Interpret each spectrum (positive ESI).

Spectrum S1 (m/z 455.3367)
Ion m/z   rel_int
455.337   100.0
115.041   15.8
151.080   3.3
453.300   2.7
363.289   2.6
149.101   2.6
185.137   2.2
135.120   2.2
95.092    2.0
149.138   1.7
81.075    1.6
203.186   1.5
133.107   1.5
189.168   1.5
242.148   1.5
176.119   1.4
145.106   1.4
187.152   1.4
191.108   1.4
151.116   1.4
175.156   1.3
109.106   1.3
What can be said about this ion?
Fragment formulas: 363.289 C21H40NaO3+, 191.108 C12H15O2+, 115.041 C5H7O3+. Ion formula probably C24H48NaO6+. Likely class: Fatty Acyls. Retention 7.4 min.
Candidates for C24H48O6 [M+Na]+, with the chance of each: 3-(2,3-Dihydroxypropoxy)-2-hydroxypropyl stearate, CCCCCCCCCCCCCCCCCC(=O)OCC(O)COCC(O)CO (8%); not listed (92%)

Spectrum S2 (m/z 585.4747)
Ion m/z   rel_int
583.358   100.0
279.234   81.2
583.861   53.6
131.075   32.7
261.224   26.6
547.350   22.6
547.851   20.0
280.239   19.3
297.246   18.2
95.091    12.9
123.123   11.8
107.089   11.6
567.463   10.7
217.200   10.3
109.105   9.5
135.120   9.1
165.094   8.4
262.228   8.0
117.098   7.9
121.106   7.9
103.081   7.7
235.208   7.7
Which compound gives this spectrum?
Ion formula probably C34H65O7+. A better scan would help confirm this. Some main peaks are unassigned, so the spectrum may be mixed. Retention 7.5 min.

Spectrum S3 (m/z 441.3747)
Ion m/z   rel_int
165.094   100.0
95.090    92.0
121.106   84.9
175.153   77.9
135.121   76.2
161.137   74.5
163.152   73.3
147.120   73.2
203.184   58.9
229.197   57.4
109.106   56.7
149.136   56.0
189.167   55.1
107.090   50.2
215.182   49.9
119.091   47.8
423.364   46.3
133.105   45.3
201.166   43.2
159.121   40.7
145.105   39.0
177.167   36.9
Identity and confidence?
The ion is C30H49O2+. A better scan would help confirm this. Some main peaks are unassigned, so the spectrum may be mixed. Retention 7.5 min.

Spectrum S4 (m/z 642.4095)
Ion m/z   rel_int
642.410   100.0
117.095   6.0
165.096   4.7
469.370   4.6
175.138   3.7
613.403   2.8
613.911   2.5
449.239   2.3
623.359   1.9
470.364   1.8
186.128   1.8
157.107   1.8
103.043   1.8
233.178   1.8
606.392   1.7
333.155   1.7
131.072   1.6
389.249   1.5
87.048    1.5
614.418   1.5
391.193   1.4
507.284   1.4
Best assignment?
Mass differences fit CO to 614.418, 2 H2O to 606.392. No formula scored well. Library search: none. Retention 7.5 min.

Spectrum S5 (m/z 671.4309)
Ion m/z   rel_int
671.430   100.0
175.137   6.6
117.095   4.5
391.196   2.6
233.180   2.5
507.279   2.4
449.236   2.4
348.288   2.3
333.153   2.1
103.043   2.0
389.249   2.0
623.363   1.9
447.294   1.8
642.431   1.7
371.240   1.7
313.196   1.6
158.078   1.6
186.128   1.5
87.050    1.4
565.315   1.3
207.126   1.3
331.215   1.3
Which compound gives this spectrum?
No formula scored well. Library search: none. Retention 7.8 min.

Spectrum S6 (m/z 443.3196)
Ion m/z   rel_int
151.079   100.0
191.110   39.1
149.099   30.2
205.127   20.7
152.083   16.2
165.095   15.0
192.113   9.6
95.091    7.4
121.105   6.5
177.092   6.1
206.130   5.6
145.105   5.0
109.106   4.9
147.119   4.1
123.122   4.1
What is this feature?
Ion formula probably C28H43O4+. A better scan would help confirm this. Some main peaks are unassigned, so the spectrum may be mixed. Retention 7.9 min.

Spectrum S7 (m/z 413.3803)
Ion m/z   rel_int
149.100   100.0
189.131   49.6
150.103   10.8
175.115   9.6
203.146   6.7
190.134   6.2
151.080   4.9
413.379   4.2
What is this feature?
Ion formula probably C29H49O+. A better scan would help confirm this. Some main peaks are unassigned, so the spectrum may be mixed. Retention 8.1 min.

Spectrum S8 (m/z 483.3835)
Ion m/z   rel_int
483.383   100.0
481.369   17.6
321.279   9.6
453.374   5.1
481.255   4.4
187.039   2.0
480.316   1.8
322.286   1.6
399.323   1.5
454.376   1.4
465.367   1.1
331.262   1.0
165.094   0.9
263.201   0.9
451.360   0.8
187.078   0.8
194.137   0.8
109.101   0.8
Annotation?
Mass differences fit CH2O to 453.374. Ion formula probably C30H52NaO3+. A better scan would help confirm this. Retention 8.2 min.

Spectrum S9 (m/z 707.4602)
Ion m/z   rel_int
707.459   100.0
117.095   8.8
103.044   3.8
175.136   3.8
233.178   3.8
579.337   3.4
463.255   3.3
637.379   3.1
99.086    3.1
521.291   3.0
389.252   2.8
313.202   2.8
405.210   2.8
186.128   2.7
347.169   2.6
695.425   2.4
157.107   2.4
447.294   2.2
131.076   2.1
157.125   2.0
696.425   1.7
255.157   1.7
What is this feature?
Ion formula probably C34H68NaO13+. A better scan would help confirm this. Retention 8.2 min.

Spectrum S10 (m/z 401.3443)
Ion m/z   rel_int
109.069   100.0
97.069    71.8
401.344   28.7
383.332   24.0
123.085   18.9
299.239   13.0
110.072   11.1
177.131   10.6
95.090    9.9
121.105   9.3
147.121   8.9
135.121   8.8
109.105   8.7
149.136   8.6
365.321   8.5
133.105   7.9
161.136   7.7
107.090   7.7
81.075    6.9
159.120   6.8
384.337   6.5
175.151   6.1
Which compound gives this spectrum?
Ion C27H45O2+, likely [M+H]+ of C27H44O2; structure open. Some main peaks are unassigned, so the spectrum may be mixed. Retention 8.2 min.

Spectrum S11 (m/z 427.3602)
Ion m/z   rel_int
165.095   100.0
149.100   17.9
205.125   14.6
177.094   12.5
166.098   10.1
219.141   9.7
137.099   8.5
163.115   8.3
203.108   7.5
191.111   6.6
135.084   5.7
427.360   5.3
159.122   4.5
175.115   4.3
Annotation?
The ion is C29H47O2+. A better scan would help confirm this. Some main peaks are unassigned, so the spectrum may be mixed. Retention 8.3 min.

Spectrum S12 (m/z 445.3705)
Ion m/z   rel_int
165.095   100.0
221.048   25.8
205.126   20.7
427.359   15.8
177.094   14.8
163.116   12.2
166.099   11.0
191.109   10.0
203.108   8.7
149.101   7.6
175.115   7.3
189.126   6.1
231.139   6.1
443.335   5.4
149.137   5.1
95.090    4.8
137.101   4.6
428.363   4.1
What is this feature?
The ion is C29H49O3+. A better scan would help confirm this. Some main peaks are unassigned, so the spectrum may be mixed. Retention 8.3 min.

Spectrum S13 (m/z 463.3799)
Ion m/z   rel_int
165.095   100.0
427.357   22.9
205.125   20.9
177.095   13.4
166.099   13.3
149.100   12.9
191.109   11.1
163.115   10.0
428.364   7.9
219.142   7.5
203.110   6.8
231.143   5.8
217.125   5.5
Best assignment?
Ion formula probably C29H51O4+. This ion alone may not settle the call. Some main peaks are unassigned, so the spectrum may be mixed. Retention 8.3 min.

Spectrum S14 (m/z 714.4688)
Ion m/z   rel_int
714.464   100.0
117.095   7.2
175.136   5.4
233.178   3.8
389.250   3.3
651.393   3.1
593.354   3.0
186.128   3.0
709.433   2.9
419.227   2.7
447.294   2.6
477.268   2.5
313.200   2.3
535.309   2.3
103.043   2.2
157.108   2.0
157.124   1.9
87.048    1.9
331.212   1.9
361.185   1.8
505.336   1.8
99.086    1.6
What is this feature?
No formula scored well. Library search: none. Retention 8.4 min.

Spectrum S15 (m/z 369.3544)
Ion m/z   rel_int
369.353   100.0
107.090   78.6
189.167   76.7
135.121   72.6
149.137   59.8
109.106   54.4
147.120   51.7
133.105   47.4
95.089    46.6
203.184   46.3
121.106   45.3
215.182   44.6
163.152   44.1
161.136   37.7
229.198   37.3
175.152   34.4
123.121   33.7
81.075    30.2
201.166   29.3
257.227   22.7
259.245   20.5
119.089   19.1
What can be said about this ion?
The ion is C27H45+. A better scan would help confirm this. Some main peaks are unassigned, so the spectrum may be mixed. Retention 8.5 min.

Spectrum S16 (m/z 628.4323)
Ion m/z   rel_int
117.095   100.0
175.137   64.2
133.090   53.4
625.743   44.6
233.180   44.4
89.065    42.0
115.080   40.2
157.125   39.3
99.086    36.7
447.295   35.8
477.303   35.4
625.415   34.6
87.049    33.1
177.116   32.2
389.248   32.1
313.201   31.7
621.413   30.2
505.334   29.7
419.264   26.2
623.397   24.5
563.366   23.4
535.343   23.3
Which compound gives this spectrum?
Likely siloxane background ion. A better scan would help confirm this. Retention 9.0 min.

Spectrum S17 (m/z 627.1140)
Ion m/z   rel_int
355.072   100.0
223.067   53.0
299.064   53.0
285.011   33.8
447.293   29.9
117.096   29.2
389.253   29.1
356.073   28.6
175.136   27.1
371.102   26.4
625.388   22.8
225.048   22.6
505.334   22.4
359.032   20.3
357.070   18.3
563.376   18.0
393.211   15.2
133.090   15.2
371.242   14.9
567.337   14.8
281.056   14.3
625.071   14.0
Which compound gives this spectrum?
Likely siloxane background ion. Retention 9.0 min.

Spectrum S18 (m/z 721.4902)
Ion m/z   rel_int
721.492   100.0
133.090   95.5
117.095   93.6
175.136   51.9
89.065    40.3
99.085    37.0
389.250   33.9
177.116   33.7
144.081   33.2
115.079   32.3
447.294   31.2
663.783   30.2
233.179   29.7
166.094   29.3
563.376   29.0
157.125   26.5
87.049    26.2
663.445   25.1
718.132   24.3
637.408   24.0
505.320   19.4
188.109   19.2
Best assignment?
Ion formula probably C39H70NaO10+. This spectrum alone may not be enough to confirm it. Some main peaks are unassigned, so the spectrum may be mixed. Retention 9.1 min.

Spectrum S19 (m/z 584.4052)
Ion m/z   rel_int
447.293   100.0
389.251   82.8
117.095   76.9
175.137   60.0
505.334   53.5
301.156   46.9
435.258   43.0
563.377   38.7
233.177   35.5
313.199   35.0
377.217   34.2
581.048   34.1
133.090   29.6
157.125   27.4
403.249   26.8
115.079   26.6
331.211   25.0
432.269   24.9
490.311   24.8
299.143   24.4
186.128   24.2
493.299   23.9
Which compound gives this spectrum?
Ion formula probably C28H58NO11+. This spectrum alone may not be enough to confirm it. Some main peaks are unassigned, so the spectrum may be mixed. Retention 9.2 min.

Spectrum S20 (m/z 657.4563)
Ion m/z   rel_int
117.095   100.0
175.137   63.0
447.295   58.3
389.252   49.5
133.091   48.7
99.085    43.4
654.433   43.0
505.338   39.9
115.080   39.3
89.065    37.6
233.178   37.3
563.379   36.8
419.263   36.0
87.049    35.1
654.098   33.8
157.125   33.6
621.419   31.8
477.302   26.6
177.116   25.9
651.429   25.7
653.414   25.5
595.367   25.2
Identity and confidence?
Ion formula probably C34H66NaO10+. This spectrum alone may not be enough to confirm it. Some main peaks are unassigned, so the spectrum may be mixed. Retention 9.6 min.

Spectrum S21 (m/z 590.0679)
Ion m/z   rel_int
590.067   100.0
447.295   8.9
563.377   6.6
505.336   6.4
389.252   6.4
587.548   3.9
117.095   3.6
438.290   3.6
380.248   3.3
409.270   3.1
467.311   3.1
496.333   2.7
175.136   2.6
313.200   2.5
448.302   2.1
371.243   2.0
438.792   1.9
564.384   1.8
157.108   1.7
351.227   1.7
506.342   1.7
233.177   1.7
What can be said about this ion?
Likely inorganic or metal-containing ion. A better scan would help confirm this. Retention 10.1 min.

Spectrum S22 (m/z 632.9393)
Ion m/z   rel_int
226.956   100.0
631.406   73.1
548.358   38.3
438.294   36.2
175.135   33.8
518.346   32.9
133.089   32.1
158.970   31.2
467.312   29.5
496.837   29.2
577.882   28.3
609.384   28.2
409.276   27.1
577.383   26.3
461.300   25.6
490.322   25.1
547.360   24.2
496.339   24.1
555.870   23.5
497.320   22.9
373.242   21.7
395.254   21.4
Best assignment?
Likely inorganic or metal-containing ion. A better scan would help confirm this. Retention 11.9 min.

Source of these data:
Organism: Mus musculus
Instrument: impact
Preparation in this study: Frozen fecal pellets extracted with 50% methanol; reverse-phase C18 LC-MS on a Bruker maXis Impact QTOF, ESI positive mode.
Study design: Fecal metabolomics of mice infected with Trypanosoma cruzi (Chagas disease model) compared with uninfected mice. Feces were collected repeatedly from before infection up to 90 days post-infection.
Treatment: uninfected control
Health: healthy
Method: LC-MS C18 positive ESI, maXis Impact
Time: day 14 post-infection
Material: feces
Infection phase: post
Latitude and longitude as deposited: 32.84 N, 117.26 W
Extract: 50% methanol
Tags: Chagas, fecal, Trypanosoma cruzi
